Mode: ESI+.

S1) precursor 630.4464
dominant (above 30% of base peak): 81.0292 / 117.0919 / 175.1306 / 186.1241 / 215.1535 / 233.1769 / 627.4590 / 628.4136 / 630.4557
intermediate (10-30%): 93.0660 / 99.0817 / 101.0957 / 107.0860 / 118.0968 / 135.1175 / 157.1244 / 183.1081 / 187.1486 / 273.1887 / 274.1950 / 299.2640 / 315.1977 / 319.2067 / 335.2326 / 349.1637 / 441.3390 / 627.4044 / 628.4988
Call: Tentative composition C36H60N3O6+. This spectrum alone may not be enough to confirm it. Elutes at 458 s.
Peaks: 630.4557 C36H60N3O6+ precursor | 441.3390 C29H45O3+ | 335.2326 C19H31N2O3+ | 319.2067 C23H27O+ | 315.1977 C20H27O3+ | 274.1950 C18H26O2+• | 233.1769 C12H25O4+ | 187.1486 C14H19+ | 186.1241 C8H16N3O2+ | 135.1175 C10H15+ | 117.0919 C6H13O2+ | 107.0860 C8H11+ | 101.0957 C6H13O+ | 99.0817 C6H11O+ | 93.0660 C2H9N2O2+

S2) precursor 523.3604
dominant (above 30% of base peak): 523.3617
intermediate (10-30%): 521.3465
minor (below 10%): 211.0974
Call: Tentative composition C30H51O7+. A better scan would help confirm this. Elutes at 463 s.

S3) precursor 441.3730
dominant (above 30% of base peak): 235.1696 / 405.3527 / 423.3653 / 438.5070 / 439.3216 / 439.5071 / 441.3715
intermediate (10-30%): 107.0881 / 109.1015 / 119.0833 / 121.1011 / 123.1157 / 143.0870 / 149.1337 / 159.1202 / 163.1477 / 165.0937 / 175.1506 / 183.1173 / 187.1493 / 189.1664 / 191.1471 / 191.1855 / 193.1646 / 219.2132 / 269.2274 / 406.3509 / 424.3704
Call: Composition C30H49O2+; not identified further. Elutes at 451 s.

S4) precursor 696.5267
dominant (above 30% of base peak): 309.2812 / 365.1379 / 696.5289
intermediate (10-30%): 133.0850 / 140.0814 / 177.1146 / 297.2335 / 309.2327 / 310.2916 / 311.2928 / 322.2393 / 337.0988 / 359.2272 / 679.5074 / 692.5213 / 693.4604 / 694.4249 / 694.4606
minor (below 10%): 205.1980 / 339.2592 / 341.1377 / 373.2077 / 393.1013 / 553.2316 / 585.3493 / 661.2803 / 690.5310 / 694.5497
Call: Tentative composition C36H74NO11+. Elutes at 456 s.

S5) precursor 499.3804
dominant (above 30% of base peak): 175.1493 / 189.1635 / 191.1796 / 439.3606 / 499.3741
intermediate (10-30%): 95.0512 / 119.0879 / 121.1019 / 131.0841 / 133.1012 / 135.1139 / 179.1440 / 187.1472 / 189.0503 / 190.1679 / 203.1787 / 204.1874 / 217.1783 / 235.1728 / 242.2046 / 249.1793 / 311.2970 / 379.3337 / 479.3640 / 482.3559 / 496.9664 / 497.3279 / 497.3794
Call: Neutral losses: NH3 to 482.3559, C2H4O2 to 439.3606. By mass alone: 133.1012 C10H13+, 121.1019 C9H13+. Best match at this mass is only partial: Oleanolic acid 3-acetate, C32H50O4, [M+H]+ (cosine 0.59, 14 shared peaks). Elutes at 447 s.

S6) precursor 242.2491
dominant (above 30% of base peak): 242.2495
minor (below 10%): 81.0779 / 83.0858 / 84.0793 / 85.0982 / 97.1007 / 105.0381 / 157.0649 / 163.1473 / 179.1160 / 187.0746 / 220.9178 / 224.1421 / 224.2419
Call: Composition C15H32NO+; not identified further. A better scan would help confirm this. Elutes at 449 s.

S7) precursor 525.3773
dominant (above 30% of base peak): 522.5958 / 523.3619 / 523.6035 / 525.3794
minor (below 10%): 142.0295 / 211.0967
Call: Likely formula C28H54O7 ([M+Na]+, ion C28H54NaO7+). Elutes at 461 s.

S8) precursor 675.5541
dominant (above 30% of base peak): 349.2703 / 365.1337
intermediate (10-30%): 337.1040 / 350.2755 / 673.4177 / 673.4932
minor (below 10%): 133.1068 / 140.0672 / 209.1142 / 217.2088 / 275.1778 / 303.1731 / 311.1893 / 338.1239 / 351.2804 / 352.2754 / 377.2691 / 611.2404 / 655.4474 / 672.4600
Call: Tentative composition C40H76NaO6+. This ion alone may not settle the call. Elutes at 463 s.

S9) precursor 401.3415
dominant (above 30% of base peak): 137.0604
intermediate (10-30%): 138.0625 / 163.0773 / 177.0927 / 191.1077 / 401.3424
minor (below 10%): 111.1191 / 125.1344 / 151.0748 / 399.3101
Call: Tentative composition C27H45O2+. A better scan would help confirm this. Elutes at 450 s.
Peaks: 401.3424 C27H45O2+ precursor | 191.1077 C12H15O2+ | 137.0604 C8H9O2+

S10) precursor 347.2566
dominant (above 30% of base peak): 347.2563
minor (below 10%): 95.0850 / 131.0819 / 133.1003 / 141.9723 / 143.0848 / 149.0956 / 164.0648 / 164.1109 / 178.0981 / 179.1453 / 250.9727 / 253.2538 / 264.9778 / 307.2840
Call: Composition C20H36NaO3+; not identified further. This ion alone may not settle the call. Elutes at 449 s.

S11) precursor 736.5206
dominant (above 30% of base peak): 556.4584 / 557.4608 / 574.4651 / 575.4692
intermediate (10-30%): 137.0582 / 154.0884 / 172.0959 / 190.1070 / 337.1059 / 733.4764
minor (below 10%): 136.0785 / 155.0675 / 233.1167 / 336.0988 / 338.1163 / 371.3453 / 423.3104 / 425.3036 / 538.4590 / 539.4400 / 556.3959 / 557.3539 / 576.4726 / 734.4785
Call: Tentative composition C36H75NNaO12+. This ion alone may not settle the call. Elutes at 445 s.

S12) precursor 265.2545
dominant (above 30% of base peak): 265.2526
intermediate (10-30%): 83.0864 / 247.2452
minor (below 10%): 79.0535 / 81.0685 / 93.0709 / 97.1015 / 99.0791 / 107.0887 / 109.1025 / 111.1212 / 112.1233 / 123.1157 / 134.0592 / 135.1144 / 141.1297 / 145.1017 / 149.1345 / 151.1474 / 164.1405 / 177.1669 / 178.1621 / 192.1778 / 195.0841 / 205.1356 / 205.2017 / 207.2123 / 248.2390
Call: Tentative composition C18H33O+. Elutes at 459 s.

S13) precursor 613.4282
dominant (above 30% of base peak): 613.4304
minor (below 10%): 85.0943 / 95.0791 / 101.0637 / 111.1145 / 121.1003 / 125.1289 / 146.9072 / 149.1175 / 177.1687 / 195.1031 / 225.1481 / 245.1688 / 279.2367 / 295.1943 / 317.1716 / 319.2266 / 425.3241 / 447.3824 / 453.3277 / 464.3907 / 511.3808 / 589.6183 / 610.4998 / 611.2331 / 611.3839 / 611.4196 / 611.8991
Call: Tentative composition C32H62NaO9+. This ion alone may not settle the call. Elutes at 458 s.

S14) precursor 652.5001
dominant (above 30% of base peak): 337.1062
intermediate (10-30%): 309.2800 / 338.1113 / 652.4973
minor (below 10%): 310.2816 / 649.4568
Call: Composition C34H70NO10+; not identified further. Elutes at 457 s.

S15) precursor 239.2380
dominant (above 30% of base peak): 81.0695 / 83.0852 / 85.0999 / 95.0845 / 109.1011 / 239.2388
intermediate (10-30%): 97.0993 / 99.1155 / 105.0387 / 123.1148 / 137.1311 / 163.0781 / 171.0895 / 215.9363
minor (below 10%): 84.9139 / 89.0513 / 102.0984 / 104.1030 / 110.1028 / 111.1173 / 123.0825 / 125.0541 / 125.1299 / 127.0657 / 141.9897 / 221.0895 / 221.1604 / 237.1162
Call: Composition C16H31O+; not identified further. A better scan would help confirm this. Elutes at 453 s.

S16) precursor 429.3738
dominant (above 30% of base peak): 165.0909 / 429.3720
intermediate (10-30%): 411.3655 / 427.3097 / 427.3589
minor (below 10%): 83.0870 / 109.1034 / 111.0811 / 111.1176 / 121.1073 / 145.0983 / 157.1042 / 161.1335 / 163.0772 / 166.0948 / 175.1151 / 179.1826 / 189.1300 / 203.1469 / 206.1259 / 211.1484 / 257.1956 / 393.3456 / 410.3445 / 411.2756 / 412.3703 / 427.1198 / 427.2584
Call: Composition C29H49O2+; not identified further. Elutes at 445 s.

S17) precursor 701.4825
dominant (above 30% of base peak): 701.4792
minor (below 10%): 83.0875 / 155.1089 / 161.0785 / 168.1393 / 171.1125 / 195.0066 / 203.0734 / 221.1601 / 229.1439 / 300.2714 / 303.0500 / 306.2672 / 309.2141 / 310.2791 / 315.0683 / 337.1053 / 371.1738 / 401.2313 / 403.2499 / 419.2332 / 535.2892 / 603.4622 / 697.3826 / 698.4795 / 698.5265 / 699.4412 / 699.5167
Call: Tentative composition C36H70NaO11+. A better scan would help confirm this. Elutes at 456 s.

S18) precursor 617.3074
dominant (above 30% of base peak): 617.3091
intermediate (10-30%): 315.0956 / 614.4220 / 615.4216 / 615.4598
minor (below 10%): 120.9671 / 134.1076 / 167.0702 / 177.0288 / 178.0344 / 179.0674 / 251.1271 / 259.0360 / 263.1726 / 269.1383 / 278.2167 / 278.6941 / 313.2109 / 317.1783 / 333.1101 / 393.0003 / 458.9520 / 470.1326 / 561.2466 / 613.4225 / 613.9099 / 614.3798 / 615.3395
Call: Neutral losses: C4H8 to 561.2466. Elutes at 446 s.

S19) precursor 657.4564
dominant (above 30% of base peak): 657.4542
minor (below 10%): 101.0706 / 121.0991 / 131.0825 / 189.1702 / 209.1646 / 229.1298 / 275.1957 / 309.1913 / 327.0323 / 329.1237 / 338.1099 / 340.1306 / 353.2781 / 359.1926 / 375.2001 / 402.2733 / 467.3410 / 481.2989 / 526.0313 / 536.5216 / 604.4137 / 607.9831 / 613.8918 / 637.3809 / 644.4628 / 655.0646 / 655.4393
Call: Composition C34H66NaO10+; not identified further. This ion alone may not settle the call. Elutes at 457 s.

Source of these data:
Organism or sample type: Homo sapiens
Instrument: maXis
Preparation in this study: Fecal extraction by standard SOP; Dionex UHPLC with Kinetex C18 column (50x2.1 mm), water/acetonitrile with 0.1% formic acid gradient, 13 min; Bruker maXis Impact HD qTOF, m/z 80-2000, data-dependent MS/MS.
Material: feces
Study: Danone fermentation study
